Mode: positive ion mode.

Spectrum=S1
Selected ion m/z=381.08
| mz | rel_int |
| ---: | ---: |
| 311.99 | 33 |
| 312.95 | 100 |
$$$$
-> Reads as inorganic or metal-containing ion. A better scan would help confirm this. (p = 0.78) The spectrum may be mixed. Elutes at 408 s. CE 35.

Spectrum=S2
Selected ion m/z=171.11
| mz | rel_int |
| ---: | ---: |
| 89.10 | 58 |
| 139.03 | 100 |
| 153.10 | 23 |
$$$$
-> Tentative composition C8H15N2O2+. Elutes at 417 s. CE 35.

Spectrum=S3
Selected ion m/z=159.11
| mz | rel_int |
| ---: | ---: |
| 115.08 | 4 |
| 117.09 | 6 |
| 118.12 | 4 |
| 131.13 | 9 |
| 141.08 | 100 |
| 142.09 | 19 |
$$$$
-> Ion formula C7H15N2O2+; adduct and structure open. A better scan would help confirm this. Elutes at 422 s. CE 35.

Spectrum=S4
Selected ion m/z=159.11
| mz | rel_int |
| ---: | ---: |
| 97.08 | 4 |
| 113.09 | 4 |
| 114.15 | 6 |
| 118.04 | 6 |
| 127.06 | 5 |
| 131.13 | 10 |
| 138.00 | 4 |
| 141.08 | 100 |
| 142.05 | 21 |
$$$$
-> Ion formula C7H15N2O2+; adduct and structure open. A better scan would help confirm this. Elutes at 426 s. CE 35.

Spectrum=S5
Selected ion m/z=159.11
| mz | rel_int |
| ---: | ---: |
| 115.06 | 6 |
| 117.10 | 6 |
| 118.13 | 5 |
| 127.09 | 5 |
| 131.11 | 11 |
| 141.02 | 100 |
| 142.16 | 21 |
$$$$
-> Ion formula C7H15N2O2+; adduct and structure open. A better scan would help confirm this. Elutes at 428 s. CE 35.

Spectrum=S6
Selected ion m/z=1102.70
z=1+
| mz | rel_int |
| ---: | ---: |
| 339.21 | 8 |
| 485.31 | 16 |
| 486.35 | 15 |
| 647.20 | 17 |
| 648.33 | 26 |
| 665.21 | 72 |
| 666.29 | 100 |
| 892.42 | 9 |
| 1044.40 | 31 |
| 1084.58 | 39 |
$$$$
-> Tentatively Aureobasidin A, CCC(C)C1NC(=O)C2CCCN2C(=O)C(Cc2ccccc2)N(C)C(=O)C(Cc2ccccc2)NC(=O)C(C(C)C)N(C)C(=O)C(C(C)CC)OC(=O)C(C(C)(C)O)N(C)C(=O)C(CC(C)C)NC(=O)C(C(C)C)N(C)C1=O or a related isomer (C60H92N8O11, [M+H]+). What was isolated is the M+1 isotope of that ion. (p = 0.52). Elutes at 428 s. CE 35.

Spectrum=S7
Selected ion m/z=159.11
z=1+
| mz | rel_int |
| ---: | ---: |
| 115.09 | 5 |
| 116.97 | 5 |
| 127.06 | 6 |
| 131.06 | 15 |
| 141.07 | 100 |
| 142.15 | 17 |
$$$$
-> Ion formula C7H15N2O2+; adduct and structure open. A better scan would help confirm this. Elutes at 430 s. CE 35.

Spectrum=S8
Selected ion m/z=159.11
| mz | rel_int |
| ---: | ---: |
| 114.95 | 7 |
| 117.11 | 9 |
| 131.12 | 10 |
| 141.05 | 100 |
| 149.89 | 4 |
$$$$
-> Ion formula C7H15N2O2+; adduct and structure open. A better scan would help confirm this. Elutes at 432 s. CE 35.

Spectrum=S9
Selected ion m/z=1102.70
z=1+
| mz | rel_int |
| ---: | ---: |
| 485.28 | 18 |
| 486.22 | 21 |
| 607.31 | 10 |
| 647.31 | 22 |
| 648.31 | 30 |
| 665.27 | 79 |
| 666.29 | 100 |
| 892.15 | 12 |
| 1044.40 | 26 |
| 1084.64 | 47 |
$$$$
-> Tentatively Aureobasidin A, CCC(C)C1NC(=O)C2CCCN2C(=O)C(Cc2ccccc2)N(C)C(=O)C(Cc2ccccc2)NC(=O)C(C(C)C)N(C)C(=O)C(C(C)CC)OC(=O)C(C(C)(C)O)N(C)C(=O)C(CC(C)C)NC(=O)C(C(C)C)N(C)C1=O or a related isomer (C60H92N8O11, [M+H]+). What was isolated is the M+1 isotope of that ion. (p = 0.52). Elutes at 432 s. CE 35.

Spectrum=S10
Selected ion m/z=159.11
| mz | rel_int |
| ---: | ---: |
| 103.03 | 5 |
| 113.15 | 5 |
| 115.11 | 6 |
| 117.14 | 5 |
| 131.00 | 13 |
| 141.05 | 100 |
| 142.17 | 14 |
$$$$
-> Ion formula C7H15N2O2+; adduct and structure open. A better scan would help confirm this. Elutes at 433 s. CE 35.

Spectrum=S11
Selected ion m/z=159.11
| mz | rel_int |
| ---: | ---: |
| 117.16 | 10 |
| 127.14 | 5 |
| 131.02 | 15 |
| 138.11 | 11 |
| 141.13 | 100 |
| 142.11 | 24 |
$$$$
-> Ion formula C7H15N2O2+; adduct and structure open. A better scan would help confirm this. Elutes at 436 s. CE 35.

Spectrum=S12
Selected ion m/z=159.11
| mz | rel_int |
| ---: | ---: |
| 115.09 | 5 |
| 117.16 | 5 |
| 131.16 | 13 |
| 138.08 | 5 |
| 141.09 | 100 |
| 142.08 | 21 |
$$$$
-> Ion formula C7H15N2O2+; adduct and structure open. A better scan would help confirm this. Elutes at 438 s. CE 35.

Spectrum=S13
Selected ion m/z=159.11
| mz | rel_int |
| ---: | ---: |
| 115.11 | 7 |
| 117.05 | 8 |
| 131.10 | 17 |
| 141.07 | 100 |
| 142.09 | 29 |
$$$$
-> Ion formula C7H15N2O2+; adduct and structure open. A better scan would help confirm this. Elutes at 440 s. CE 35.

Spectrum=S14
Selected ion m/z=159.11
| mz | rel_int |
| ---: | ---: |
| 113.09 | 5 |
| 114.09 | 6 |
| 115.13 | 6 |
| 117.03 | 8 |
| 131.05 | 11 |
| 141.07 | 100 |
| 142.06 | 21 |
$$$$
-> Ion formula C7H15N2O2+; adduct and structure open. A better scan would help confirm this. Elutes at 442 s. CE 35.

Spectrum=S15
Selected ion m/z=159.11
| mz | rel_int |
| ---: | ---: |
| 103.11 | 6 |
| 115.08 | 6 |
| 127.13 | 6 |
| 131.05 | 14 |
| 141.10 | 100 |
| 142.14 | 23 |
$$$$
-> C7H15N2O2+; most likely C7H14N2O2 as [M+H]+. No structure assigned. A better scan would help confirm this. (p = 0.86). Elutes at 444 s. CE 35.

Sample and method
Species named by the depositors: Brassica oleracea var. capitata
Acquired on: LTQ-FT (Thermo Fisher Scientific)
Sample metadata: organism: Brassica oleracea var. capitata; tissue: leaf; cultivar: T-767
Dataset: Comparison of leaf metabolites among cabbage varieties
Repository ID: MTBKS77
